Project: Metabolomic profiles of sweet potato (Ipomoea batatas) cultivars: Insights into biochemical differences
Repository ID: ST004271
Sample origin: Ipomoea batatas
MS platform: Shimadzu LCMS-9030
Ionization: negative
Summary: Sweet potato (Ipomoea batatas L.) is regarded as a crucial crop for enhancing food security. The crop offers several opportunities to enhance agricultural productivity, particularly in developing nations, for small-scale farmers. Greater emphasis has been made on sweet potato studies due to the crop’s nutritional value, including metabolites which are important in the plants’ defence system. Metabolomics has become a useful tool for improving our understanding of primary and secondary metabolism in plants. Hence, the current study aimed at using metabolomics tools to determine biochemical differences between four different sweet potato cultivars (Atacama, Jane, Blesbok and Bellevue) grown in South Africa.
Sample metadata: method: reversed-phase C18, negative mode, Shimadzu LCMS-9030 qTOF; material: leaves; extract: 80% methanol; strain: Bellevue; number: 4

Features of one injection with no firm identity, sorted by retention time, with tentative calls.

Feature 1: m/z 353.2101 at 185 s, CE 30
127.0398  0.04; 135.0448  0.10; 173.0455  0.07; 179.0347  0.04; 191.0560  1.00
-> Formula candidates: C16H34O6P- 0.80. If right, neutral C16H35O6P, [M-H]-. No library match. The spectrum may be mixed.

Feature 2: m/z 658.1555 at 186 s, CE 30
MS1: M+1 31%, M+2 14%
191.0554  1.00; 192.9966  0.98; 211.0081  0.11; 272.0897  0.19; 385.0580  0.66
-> Fragment formulas: 192.9966 C9H5O3S-, 191.0554 C7H11O6-. Ion formula probably C26H32N3O15S-.
Ranked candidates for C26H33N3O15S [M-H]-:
0.10 NC(CCC(=O)NC(CSc1cc(C=CC(=O)OC2CC(O)(C(=O)O)CC(O)C2O)cc(O)c1O)C(=O)NCC(=O)O)C(=O)O (in silico)
0.06 NC(CCC(=O)NC(CSc1c(C=CC(=O)OC2CC(O)(C(=O)O)CC(O)C2O)ccc(O)c1O)C(=O)NCC(=O)O)C(=O)O (in silico)
0.84 none of these

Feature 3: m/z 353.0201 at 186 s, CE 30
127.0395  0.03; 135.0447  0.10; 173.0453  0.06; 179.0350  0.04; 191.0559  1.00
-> Formula candidates: C11H15O9P2- 0.76. If right, neutral C11H16O9P2, [M-H]-. Assuming C11H15O9P2-: peaks explained: 191.0559 C7H11O6-, 173.0453 C7H9O5-, 135.0447 C8H7O2-. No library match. The spectrum may be mixed.

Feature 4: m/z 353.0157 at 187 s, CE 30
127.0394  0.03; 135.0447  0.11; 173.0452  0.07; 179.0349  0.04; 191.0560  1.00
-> Formula candidates: C15H13O6S2- 0.40. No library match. The spectrum may be mixed.

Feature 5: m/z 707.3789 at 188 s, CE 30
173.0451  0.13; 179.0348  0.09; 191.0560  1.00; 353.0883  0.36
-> Formula candidates: C36H55N2O12- 0.11. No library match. The spectrum may be mixed.

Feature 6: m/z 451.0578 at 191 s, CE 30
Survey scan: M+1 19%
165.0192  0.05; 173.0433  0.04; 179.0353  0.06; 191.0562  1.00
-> Formula candidates: C17H15N4O9S- 0.16. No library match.

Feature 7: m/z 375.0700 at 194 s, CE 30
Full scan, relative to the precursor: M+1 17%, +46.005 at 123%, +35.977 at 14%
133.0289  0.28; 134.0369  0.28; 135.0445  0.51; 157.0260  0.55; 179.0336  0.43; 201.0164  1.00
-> [M+Na-2H]- of C16H18O9, probably Chlorogenic Acid, O=C(C=Cc1ccc(O)c(O)c1)OC1CC(O)(C(=O)O)CC(O)C1O. Class: Cinnamic acids and derivatives. Another ion of the same compound would help confirm this.

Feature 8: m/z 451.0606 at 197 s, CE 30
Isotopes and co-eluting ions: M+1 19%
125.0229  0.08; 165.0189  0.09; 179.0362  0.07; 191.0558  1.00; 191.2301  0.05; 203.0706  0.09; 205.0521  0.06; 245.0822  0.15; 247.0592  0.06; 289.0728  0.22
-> Formula candidates: C14H19N4O9S2- 0.13. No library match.

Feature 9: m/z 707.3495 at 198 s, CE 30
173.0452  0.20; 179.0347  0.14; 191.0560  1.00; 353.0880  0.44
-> Formula candidates: C33H55O16- 0.68. If right, neutral C33H56O16, [M-H]-. Assuming C33H55O16-: main product ions: 353.0880 C16H17O9-, 191.0560 C7H11O6-, 179.0347 C9H7O4-, 173.0452 C7H9O5-. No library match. The spectrum may be mixed.

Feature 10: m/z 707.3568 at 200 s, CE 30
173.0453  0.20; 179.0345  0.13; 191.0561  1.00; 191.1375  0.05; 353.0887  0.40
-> Formula candidates: C39H51N2O10- 0.10. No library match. The spectrum may be mixed.

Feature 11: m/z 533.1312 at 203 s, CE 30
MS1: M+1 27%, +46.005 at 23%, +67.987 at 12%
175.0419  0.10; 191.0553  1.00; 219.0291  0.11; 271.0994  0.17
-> Ion formula probably C25H25O13-.

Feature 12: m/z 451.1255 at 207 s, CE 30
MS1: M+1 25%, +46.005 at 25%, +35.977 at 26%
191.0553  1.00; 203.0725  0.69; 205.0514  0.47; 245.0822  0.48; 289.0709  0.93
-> Precursor loses C6H10O5 to 289.0709. Likely formula C21H24O11 ([M-H]-, ion C21H23O11-). Class: Flavonoids.
Ranked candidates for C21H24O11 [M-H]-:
0.12 Catechin 7-O-glucopyranoside, OCC1OC(Oc2cc(O)c3c(c2)OC(c2ccc(O)c(O)c2)C(O)C3)C(O)C(O)C1O
0.07 OCC1OC(Oc2cc(O)c3c(c2)OC(c2cc(O)cc(O)c2)C(O)C3)C(O)C(O)C1O
0.05 Catechin-5-O-glucoside, OCC1OC(Oc2cc(O)cc3c2CC(O)C(c2ccc(O)c(O)c2)O3)C(O)C(O)C1O
0.04 Catechin 3'-glucoside, OCC1OC(Oc2cc(C3Oc4cc(O)cc(O)c4CC3O)ccc2O)C(O)C(O)C1O
0.72 none of these

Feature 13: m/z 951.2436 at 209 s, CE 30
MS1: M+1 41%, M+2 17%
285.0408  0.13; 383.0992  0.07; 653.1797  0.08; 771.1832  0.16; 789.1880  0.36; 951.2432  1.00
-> Precursor loses C6H10O5 to 789.1880. Ion formula probably C42H47O25-.

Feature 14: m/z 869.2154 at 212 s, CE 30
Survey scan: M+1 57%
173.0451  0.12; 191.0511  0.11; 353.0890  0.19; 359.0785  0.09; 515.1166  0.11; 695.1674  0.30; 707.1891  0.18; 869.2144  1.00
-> Main product ions: 515.1166 C25H23O12-, 173.0451 C7H9O5-. Likely formula C41H42O21 ([M-H]-, ion C41H41O21-).

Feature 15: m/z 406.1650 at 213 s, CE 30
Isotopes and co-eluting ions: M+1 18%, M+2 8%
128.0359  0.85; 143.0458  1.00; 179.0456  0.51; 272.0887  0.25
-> Peaks explained: 272.0887 C10H14N3O6-, 179.0456 C8H7N2O3-, 143.0458 C5H7N2O3-, 128.0359 C5H6NO3-. [M-H]- of C16H29N3O7S; a weak lead is CCCCCC(O)SCC(NC(=O)CCC(N)C(=O)O)C(=O)NCC(=O)O or something close to it. Class: Carboxylic acids and derivatives.

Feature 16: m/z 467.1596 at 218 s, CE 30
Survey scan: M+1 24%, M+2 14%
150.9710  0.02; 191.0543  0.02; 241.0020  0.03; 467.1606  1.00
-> Likely formula C19H32O11S ([M-H]-, ion C19H31O11S-). A better scan would help confirm this.
Ranked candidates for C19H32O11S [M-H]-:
0.15 CC(C=CC1(O)C(C)CC(=O)CC1(C)C)OC1OC(CO)C(O)C(OS(=O)(=O)O)C1O
0.03 CC(O)C=CC12OC1(C)CC(OC1OC(COS(=O)(=O)O)C(O)C(O)C1O)CC2(C)C (in silico)
0.82 none of these

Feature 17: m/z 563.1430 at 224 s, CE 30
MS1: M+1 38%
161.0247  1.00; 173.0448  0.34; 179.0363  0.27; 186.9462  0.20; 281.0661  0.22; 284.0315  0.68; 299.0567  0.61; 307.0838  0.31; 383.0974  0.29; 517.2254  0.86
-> Reads as multiply charged ion. Another ion of the same compound would help confirm this.

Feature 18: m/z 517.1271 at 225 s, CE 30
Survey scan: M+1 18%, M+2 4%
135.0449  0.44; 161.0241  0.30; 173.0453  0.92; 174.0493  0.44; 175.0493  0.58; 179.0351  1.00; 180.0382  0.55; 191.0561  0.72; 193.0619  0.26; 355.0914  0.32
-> [M-H]- of C25H24O12: Isochlorogenic acid A, O=C(C=Cc1ccc(O)c(O)c1)OC1CC(O)(C(=O)O)CC(OC(=O)C=Cc2ccc(O)c(O)c2)C1O, or an isomer much like it. The selected precursor is its M+2 isotope peak.

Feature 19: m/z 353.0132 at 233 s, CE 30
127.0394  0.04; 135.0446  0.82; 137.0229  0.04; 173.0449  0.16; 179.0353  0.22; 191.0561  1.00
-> Formula candidates: C10H13N2O8S2- 0.13. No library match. The spectrum may be mixed.

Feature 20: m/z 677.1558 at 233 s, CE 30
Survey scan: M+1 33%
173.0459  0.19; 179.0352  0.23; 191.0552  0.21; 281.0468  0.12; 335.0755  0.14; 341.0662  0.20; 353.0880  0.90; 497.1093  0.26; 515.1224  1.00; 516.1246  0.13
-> Composition C34H29O15-; not identified further. Class: Organooxygen compounds.

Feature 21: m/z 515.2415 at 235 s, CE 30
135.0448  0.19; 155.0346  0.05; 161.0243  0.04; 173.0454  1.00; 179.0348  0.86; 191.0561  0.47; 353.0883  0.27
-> Formula candidates: C27H35N2O8- 0.65; C25H40O9P- 0.32. If right, neutral C27H36N2O8, [M-H]-. Assuming C27H35N2O8-: assigned ions: 191.0561 C7H11O6-, 179.0348 C9H7O4-, 173.0454 C7H9O5-, 155.0346 C7H7O4-, 135.0448 C8H7O2-. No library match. The spectrum may be mixed.

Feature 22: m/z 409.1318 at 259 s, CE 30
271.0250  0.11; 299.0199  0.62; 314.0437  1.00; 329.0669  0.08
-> Formula candidates: C24H17N4O3- 0.61; C23H21O7- 0.18. If right, neutral C24H18N4O3, [M-H]-. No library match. The spectrum may be mixed.

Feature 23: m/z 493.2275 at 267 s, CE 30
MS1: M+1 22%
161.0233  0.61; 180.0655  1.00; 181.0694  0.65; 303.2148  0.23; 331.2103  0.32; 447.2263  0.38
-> Ion formula probably C22H37O12-. A better scan would help confirm this.

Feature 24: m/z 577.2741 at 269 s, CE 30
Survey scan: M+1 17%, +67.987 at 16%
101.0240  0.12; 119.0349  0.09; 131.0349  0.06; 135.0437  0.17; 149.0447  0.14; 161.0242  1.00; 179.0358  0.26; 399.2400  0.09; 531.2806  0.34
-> By mass alone: 131.0349 C5H7O4-, 119.0349 C4H7O4-, 101.0240 C4H5O3-. No formula scored well. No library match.

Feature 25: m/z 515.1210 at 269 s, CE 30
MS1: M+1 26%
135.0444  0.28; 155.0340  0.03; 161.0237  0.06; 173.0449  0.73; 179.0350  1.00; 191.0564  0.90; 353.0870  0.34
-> [M-H]- of C25H24O12, probably 3,4-di-O-caffeoylquinic acid, O=C(C=Cc1ccc(O)c(O)c1)OC1CC(O)(C(=O)O)CC(O)C1OC(=O)C=Cc1ccc(O)c(O)c1. Class: Organooxygen compounds.
Ranked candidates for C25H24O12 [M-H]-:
0.70 3,4-di-O-caffeoylquinic acid, O=C(C=Cc1ccc(O)c(O)c1)OC1CC(O)(C(=O)O)CC(O)C1OC(=O)C=Cc1ccc(O)c(O)c1
0.05 Isochlorogenic acid A, O=C(C=Cc1ccc(O)c(O)c1)OC1CC(O)(C(=O)O)CC(OC(=O)C=Cc2ccc(O)c(O)c2)C1O
0.25 none of these

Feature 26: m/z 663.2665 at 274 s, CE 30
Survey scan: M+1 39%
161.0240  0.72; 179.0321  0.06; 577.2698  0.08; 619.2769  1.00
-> Likely formula C33H44O14 ([M-H]-, ion C33H43O14-).

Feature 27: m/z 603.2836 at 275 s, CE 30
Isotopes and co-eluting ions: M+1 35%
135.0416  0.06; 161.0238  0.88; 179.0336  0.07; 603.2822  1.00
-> Ion formula probably C32H43O11-.

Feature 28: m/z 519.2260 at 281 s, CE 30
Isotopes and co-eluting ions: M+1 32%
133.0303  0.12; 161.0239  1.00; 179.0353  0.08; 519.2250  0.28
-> Ion formula probably C27H35O10-.

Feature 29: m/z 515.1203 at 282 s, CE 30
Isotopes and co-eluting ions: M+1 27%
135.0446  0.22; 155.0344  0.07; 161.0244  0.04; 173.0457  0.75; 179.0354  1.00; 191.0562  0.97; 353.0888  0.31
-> [M-H]- of C25H24O12, probably 3,4-di-O-caffeoylquinic acid, O=C(C=Cc1ccc(O)c(O)c1)OC1CC(O)(C(=O)O)CC(O)C1OC(=O)C=Cc1ccc(O)c(O)c1. Class: Organooxygen compounds.
Ranked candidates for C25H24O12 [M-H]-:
0.70 3,4-di-O-caffeoylquinic acid, O=C(C=Cc1ccc(O)c(O)c1)OC1CC(O)(C(=O)O)CC(O)C1OC(=O)C=Cc1ccc(O)c(O)c1
0.05 Isochlorogenic acid A, O=C(C=Cc1ccc(O)c(O)c1)OC1CC(O)(C(=O)O)CC(OC(=O)C=Cc2ccc(O)c(O)c2)C1O
0.25 none of these

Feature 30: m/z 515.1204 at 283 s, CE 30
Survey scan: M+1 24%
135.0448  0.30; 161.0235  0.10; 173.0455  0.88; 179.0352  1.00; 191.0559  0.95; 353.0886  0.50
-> Fragments: 191.0559 C7H11O6-, 179.0352 C9H7O4-. [M-H]- of C25H24O12, probably 3,4-di-O-caffeoylquinic acid, O=C(C=Cc1ccc(O)c(O)c1)OC1CC(O)(C(=O)O)CC(O)C1OC(=O)C=Cc1ccc(O)c(O)c1. Class: Organooxygen compounds.
Ranked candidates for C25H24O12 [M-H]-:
0.70 3,4-di-O-caffeoylquinic acid, O=C(C=Cc1ccc(O)c(O)c1)OC1CC(O)(C(=O)O)CC(O)C1OC(=O)C=Cc1ccc(O)c(O)c1
0.05 Isochlorogenic acid A, O=C(C=Cc1ccc(O)c(O)c1)OC1CC(O)(C(=O)O)CC(OC(=O)C=Cc2ccc(O)c(O)c2)C1O
0.25 none of these

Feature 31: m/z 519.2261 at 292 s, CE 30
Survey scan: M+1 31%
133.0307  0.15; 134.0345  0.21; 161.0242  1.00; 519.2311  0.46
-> Ion formula probably C27H35O10-.

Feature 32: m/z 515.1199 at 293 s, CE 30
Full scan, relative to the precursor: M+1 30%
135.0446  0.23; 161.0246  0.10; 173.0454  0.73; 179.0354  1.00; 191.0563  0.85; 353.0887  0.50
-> Peaks explained: 191.0563 C7H11O6-, 179.0354 C9H7O4-. [M-H]- of C25H24O12, probably 3,4-di-O-caffeoylquinic acid, O=C(C=Cc1ccc(O)c(O)c1)OC1CC(O)(C(=O)O)CC(O)C1OC(=O)C=Cc1ccc(O)c(O)c1.
Ranked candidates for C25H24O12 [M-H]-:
0.70 3,4-di-O-caffeoylquinic acid, O=C(C=Cc1ccc(O)c(O)c1)OC1CC(O)(C(=O)O)CC(O)C1OC(=O)C=Cc1ccc(O)c(O)c1
0.05 Isochlorogenic acid A, O=C(C=Cc1ccc(O)c(O)c1)OC1CC(O)(C(=O)O)CC(OC(=O)C=Cc2ccc(O)c(O)c2)C1O
0.25 none of these

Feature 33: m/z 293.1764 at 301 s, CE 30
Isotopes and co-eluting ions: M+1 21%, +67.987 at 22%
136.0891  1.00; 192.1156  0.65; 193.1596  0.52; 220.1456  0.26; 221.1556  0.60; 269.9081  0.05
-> [M-H]- of C17H26O4; best candidate, uncertain: CC(C)(C)C1=CC(O)(CCC(=O)O)C=C(C(C)(C)C)C1=O.
Ranked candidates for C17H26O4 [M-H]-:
0.62 CC(C)(C)C1=CC(O)(CCC(=O)O)C=C(C(C)(C)C)C1=O
0.07 2-(3,5-ditert-butyl-4-hydroxyphenoxy)propanoic acid, CC(Oc1cc(C(C)(C)C)c(O)c(C(C)(C)C)c1)C(=O)O
0.31 none of these

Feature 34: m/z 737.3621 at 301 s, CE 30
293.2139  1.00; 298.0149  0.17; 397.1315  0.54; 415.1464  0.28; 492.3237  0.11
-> Formula candidates: C47H49N2O6- 0.19. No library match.
